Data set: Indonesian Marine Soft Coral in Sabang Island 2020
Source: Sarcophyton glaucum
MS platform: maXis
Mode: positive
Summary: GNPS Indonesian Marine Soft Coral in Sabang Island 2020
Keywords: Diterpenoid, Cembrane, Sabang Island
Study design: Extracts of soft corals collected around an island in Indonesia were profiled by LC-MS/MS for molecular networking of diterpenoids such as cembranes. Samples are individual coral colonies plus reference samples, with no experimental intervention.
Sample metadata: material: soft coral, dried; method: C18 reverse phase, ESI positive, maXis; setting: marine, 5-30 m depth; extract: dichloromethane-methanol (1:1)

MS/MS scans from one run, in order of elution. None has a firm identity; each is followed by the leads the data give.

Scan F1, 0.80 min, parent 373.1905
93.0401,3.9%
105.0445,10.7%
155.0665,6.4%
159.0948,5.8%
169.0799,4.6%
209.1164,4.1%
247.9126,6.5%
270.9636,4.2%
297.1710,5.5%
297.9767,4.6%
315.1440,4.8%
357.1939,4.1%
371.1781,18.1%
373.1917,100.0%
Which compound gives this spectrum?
Low-mass fragments fit 105.0445 C6H5N2+. No confident formula. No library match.

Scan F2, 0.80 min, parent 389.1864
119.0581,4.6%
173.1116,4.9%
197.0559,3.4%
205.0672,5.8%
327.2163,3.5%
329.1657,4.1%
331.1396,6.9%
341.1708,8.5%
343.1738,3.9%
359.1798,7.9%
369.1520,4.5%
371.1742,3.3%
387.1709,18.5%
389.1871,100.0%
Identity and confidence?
Ion formula probably C24H25N2O3+. A better scan would help confirm this.

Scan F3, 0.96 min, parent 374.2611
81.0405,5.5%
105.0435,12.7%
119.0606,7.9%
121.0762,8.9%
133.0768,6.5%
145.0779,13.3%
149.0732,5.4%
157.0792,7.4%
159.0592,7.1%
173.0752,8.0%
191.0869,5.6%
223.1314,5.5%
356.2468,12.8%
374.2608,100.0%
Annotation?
Low-mass fragments fit 121.0762 C7H9N2+, 119.0606 C7H7N2+. No confident formula. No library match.
